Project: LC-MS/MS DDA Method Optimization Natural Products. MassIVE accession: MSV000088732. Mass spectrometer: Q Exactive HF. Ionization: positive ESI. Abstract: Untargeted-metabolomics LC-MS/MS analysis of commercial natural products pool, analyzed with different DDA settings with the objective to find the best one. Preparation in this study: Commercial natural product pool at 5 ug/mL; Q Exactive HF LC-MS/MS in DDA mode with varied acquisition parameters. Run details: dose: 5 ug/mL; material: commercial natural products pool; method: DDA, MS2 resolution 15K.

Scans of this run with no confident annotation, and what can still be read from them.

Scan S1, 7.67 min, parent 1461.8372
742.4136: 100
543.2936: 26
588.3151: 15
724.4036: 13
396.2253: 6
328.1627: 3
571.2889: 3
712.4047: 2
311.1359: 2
Tentative composition C80H114N10NaO14+. Some main peaks are unassigned, so the spectrum may be mixed.

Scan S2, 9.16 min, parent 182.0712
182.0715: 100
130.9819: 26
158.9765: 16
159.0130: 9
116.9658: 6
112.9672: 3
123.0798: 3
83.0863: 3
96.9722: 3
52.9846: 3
Reads as inorganic or metal-containing ion. Confidence 0.80.

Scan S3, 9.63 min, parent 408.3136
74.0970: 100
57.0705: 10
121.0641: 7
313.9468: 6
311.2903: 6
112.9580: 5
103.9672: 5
Small ions: 74.0970 C4H12N+, 57.0705 C4H9+. No confident formula. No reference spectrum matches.

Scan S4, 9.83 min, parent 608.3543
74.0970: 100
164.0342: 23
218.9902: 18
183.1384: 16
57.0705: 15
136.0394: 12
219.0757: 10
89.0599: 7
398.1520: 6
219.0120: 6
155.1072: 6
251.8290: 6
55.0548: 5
Small ions: 155.1072 C9H15O2+, 89.0599 C4H9O2+, 74.0970 C4H12N+, 57.0705 C4H9+, 55.0548 C4H7+. No confident formula. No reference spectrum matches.

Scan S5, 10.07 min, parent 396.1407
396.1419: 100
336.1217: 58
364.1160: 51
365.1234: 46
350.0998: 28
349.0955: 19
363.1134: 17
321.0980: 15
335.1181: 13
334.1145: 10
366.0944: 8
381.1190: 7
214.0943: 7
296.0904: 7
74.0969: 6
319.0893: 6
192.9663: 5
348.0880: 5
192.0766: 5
Tentative composition C20H23NNaO6+. Confidence 0.59.
Annotated peaks: 74.0969: C4H12N+; 296.0904: C15H15NNaO4+; 321.0980: C17H16NNaO4+•; 336.1217: C18H19NNaO4+; 350.0998: C18H17NNaO5+; 364.1160: C19H19NNaO5+; 365.1234: C19H20NNaO5+•; 366.0944: C18H17NNaO6+; 381.1190: C19H20NNaO6+•; 396.1419: C20H23NNaO6+ (precursor)

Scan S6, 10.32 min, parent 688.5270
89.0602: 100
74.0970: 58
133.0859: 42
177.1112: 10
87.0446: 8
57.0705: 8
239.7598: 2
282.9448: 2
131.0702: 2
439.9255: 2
Small ions: 133.0859 C6H13O3+, 89.0602 C4H9O2+, 87.0446 C4H7O2+, 74.0970 C4H12N+, 57.0705 C4H9+. Possible markers: 133.0859 (polyethylene glycol unit), 89.0602 (polyethylene glycol unit). No confident formula. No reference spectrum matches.

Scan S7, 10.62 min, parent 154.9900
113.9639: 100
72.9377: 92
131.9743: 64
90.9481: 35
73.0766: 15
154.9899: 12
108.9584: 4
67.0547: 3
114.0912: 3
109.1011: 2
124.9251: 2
Reads as inorganic or metal-containing ion. Confidence 0.80.

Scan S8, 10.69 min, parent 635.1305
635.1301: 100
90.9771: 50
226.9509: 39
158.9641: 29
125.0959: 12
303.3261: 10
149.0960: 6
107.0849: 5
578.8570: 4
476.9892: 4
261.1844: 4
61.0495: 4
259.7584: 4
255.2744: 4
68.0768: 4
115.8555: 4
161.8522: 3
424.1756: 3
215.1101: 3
Reads as inorganic or metal-containing ion. Confidence 0.80.

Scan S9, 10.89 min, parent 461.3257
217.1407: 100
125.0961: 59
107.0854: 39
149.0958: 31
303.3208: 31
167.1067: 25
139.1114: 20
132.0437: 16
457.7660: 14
Small ions: 125.0961 C8H13O+, 107.0854 C8H11+. No confident formula. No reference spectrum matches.

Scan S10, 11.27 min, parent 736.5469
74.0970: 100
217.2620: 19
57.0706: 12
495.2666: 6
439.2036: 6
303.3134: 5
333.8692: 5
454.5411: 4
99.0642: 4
Small ions: 74.0970 C4H12N+, 57.0706 C4H9+. No confident formula. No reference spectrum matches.

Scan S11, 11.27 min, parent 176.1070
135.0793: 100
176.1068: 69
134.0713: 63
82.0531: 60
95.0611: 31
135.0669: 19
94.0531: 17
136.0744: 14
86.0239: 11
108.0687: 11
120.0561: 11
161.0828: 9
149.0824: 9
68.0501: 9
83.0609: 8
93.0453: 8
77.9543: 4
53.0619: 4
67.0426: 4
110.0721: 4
Tentative composition C11H14NO+. The call may need more than this one scan.

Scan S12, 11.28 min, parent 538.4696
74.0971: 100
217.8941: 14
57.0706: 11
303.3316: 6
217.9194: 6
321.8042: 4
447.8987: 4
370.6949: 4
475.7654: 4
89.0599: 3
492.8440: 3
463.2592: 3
Tentative composition C29H64NO7+. This scan alone may not settle the call. Confidence 0.54.
Annotated peaks: 57.0706: C4H9+

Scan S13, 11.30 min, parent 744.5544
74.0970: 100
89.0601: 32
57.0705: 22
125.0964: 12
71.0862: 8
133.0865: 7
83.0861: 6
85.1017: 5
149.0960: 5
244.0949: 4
Formula candidates: C41H79NO8P+ 0.89. The first would be C41H78NO8P as [M+H]+. Assuming C41H79NO8P+: fragments: 149.0960 C10H13O+, 125.0964 C8H13O+, 85.1017 C6H13+, 83.0861 C6H11+, 74.0970 C4H12N+, 71.0862 C5H11+, 57.0705 C4H9+. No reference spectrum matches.

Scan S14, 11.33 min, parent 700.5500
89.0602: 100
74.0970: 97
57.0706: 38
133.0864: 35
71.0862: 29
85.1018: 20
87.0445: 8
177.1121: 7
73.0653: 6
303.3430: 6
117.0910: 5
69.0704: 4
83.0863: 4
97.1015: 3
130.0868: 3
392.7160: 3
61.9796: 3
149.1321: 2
Small ions: 133.0864 C6H13O3+, 89.0602 C4H9O2+, 87.0445 C4H7O2+, 85.1018 C6H13+, 74.0970 C4H12N+, 73.0653 C4H9O+, 71.0862 C5H11+, 57.0706 C4H9+. Possible markers: 133.0864 (polyethylene glycol unit), 89.0602 (polyethylene glycol unit). No confident formula. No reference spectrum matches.

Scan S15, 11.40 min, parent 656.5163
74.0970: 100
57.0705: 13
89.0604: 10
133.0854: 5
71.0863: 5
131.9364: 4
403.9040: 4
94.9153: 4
Small ions: 89.0604 C4H9O2+, 74.0970 C4H12N+, 57.0705 C4H9+. Formula candidates: C41H71NO3P+ 0.14. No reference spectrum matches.

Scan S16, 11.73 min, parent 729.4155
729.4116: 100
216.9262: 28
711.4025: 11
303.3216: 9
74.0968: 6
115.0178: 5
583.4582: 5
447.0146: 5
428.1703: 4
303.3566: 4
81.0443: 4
Small ions: 81.0443 C4H5N2+, 74.0968 C4H12N+. No confident formula. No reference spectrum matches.

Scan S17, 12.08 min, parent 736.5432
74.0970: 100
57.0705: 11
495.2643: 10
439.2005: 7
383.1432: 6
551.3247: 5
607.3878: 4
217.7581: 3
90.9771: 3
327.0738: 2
Small ions: 74.0970 C4H12N+, 57.0705 C4H9+. No confident formula. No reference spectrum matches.

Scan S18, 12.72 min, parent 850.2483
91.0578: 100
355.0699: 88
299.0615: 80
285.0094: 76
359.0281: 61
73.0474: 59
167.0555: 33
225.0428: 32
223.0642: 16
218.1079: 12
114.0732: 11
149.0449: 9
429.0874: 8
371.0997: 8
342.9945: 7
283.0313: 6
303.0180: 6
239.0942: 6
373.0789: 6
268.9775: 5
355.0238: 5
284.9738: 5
Reads as siloxane background ion. Confidence 0.95.

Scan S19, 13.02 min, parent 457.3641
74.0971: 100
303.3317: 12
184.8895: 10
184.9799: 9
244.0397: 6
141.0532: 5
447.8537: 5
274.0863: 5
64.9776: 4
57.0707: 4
Small ions: 74.0971 C4H12N+. Formula candidates: C25H49N2O5+ 0.29. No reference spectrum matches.

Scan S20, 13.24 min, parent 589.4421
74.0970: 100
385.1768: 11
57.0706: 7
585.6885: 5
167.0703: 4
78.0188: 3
Small ions: 74.0970 C4H12N+, 57.0706 C4H9+. Formula candidates: C31H61N2O8+ 0.46. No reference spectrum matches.

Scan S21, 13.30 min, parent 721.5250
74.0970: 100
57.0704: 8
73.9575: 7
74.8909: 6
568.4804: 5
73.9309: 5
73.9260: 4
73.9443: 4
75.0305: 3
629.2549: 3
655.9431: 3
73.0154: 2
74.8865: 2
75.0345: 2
Small ions: 74.0970 C4H12N+, 57.0704 C4H9+. No confident formula. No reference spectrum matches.

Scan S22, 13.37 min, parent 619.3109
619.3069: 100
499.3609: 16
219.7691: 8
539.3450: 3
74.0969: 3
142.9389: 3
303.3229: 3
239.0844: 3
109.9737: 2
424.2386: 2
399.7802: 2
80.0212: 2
Neutral losses: HPO3 to 539.3450. Small ions: 74.0969 C4H12N+. No confident formula. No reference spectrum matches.
